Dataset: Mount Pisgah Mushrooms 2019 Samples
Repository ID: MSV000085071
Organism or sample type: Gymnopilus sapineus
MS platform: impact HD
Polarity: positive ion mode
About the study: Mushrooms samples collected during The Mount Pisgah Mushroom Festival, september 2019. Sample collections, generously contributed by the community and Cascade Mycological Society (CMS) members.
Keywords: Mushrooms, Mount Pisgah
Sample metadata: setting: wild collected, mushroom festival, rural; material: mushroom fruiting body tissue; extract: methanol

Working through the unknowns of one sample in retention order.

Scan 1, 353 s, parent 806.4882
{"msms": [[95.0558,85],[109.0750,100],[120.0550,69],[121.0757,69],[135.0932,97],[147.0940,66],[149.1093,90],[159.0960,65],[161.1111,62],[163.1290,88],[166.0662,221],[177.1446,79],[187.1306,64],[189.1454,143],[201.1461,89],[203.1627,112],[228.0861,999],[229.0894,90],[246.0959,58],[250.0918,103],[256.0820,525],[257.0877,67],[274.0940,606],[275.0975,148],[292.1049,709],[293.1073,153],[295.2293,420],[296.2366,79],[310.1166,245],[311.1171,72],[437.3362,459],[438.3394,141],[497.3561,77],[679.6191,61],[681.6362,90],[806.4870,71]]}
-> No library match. Formula: undetermined. Low-mass fragments fit 121.0757 C7H9N2+, 120.0550 C6H6N3+.

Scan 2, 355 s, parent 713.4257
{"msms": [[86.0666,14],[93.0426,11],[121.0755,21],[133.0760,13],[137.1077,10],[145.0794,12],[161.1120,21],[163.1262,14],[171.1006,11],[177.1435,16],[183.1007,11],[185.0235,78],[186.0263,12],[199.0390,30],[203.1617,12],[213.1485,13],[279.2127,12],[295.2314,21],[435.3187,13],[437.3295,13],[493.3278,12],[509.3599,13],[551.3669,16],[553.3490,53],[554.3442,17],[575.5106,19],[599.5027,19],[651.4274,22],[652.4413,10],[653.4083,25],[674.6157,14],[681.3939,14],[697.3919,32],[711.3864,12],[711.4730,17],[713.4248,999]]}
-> Tentative composition C39H62NaO10+.

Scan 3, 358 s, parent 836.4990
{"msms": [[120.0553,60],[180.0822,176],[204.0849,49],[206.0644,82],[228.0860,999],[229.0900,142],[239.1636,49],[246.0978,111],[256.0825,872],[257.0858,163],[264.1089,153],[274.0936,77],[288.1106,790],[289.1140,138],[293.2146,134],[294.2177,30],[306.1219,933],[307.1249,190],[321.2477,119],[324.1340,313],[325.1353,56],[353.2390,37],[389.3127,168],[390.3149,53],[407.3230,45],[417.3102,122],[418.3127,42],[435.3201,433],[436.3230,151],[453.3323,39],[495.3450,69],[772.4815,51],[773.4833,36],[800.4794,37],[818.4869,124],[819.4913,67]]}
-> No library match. Formula: undetermined. Neutral losses: H2O to 818.4869. Low-mass fragments fit 120.0553 C6H6N3+.

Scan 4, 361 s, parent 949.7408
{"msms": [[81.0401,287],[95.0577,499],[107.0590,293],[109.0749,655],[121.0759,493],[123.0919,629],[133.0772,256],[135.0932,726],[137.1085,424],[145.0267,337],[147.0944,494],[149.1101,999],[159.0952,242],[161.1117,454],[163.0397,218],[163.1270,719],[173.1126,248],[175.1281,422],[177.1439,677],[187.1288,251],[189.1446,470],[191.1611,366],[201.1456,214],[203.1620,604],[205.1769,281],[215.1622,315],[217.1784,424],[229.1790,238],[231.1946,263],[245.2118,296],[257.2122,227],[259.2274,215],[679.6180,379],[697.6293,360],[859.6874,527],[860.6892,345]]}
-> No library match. Formula: undetermined. Low-mass fragments fit 123.0919 C7H11N2+, 121.0759 C7H9N2+.

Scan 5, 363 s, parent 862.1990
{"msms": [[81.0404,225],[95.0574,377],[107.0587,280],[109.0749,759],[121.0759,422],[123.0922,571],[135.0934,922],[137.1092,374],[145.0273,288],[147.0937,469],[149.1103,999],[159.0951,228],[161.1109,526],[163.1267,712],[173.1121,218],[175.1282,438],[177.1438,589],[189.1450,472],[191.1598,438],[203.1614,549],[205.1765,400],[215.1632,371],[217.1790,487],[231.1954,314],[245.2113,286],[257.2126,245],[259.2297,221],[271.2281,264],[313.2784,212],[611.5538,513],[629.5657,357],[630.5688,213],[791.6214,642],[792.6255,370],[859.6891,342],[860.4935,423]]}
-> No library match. Formula: undetermined. Low-mass fragments fit 123.0922 C7H11N2+, 121.0759 C7H9N2+.

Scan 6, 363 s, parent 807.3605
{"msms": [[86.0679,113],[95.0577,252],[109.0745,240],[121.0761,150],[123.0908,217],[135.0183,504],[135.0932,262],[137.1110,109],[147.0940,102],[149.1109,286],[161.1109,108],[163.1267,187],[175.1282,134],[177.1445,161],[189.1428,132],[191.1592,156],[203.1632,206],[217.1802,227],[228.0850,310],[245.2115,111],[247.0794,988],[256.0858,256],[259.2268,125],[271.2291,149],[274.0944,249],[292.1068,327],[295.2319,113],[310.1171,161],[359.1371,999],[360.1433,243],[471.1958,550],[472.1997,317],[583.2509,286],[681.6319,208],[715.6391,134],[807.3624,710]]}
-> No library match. Formula: undetermined. Low-mass fragments fit 123.0908 C7H11N2+, 121.0761 C7H9N2+.

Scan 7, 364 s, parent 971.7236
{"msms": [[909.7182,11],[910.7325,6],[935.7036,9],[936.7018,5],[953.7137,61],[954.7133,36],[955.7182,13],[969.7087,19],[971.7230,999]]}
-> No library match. Formula: undetermined. Neutral losses: H2O to 953.7137, 2 H2O to 935.7036.

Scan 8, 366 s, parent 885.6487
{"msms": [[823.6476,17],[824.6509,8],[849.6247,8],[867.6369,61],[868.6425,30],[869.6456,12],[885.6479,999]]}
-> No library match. Formula: undetermined. Neutral losses: H2O to 867.6369, 2 H2O to 849.6247.

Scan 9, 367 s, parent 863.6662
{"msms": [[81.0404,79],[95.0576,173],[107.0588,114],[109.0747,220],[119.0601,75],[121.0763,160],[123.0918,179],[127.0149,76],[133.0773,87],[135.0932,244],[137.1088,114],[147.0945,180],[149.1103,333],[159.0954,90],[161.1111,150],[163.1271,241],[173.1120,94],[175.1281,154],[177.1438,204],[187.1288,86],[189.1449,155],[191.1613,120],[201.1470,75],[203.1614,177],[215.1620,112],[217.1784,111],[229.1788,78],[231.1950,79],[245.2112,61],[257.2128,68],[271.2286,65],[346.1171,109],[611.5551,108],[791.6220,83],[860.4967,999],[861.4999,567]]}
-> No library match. Formula: undetermined. Low-mass fragments fit 123.0918 C7H11N2+, 121.0763 C7H9N2+, 119.0601 C7H7N2+.

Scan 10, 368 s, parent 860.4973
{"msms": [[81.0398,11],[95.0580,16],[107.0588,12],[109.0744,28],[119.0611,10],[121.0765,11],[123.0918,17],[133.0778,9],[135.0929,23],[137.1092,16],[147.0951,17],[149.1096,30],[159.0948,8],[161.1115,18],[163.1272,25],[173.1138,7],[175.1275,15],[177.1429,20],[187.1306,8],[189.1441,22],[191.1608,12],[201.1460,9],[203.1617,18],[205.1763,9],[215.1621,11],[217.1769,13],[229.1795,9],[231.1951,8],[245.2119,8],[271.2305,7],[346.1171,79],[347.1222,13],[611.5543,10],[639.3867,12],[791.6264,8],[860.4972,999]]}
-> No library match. Formula: undetermined. Low-mass fragments fit 123.0918 C7H11N2+, 121.0765 C7H9N2+.

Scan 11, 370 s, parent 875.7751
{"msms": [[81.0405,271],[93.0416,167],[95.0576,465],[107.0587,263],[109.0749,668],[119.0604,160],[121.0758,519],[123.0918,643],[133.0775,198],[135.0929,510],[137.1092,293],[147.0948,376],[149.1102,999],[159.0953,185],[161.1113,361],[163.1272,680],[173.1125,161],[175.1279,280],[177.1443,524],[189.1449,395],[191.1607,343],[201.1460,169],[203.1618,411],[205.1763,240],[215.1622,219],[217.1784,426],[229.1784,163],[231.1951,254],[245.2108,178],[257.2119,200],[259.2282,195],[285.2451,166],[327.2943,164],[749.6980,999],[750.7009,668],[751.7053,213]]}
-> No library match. Formula: undetermined. Low-mass fragments fit 123.0918 C7H11N2+, 121.0758 C7H9N2+, 119.0604 C7H7N2+.

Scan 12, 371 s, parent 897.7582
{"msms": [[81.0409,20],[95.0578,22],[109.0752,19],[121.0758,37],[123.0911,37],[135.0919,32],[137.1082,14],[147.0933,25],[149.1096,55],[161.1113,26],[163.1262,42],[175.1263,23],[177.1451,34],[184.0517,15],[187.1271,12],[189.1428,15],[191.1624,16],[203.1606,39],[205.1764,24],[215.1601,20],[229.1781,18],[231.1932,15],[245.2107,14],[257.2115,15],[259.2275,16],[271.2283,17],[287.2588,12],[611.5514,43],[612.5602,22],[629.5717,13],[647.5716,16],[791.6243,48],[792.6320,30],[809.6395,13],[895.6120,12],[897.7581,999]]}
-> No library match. Formula: undetermined. Low-mass fragments fit 135.0919 C8H11N2+, 123.0911 C7H11N2+, 121.0758 C7H9N2+, 109.0752 C6H9N2+.

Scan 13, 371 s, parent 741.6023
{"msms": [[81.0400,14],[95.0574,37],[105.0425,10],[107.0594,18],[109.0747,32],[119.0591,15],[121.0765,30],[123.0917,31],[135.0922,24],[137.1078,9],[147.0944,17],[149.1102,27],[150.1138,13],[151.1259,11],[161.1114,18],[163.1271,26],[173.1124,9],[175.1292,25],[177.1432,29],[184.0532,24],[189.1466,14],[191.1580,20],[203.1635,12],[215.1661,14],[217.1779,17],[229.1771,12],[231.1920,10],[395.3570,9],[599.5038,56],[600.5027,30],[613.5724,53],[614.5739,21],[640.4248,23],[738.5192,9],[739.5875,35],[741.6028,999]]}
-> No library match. Formula: undetermined. Low-mass fragments fit 137.1078 C8H13N2+, 123.0917 C7H11N2+.

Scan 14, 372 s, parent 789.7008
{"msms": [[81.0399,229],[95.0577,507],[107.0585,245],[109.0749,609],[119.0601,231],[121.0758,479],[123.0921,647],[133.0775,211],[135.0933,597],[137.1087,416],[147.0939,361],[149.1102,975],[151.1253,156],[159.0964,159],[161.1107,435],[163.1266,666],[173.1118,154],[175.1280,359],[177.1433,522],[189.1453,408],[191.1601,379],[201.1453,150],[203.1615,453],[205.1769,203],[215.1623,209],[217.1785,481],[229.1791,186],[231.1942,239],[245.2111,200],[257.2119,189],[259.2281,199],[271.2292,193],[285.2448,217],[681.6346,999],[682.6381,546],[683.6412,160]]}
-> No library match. Formula: undetermined. Low-mass fragments fit 123.0921 C7H11N2+, 121.0758 C7H9N2+, 119.0601 C7H7N2+.

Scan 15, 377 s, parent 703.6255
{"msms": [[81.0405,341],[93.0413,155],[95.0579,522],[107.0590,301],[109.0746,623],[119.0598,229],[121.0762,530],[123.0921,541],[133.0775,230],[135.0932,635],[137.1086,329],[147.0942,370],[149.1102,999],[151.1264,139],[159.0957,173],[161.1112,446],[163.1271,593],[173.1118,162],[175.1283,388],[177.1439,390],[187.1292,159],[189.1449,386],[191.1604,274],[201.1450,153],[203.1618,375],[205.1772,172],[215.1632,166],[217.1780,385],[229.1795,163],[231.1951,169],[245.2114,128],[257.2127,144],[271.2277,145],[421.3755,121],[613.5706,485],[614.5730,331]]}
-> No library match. Formula: undetermined. Low-mass fragments fit 123.0921 C7H11N2+, 121.0762 C7H9N2+, 119.0598 C7H7N2+.

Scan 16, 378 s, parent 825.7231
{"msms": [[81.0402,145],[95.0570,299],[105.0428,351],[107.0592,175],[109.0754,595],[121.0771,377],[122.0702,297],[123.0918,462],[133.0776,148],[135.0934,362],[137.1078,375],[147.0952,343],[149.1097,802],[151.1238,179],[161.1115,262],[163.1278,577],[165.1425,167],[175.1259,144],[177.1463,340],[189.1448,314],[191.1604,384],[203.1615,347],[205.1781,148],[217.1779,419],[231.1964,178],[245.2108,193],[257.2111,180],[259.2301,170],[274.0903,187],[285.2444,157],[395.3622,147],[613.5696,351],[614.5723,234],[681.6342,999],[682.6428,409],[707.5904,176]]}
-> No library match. Formula: undetermined. Low-mass fragments fit 151.1238 C9H15N2+, 137.1078 C8H13N2+, 123.0918 C7H11N2+, 109.0754 C6H9N2+.
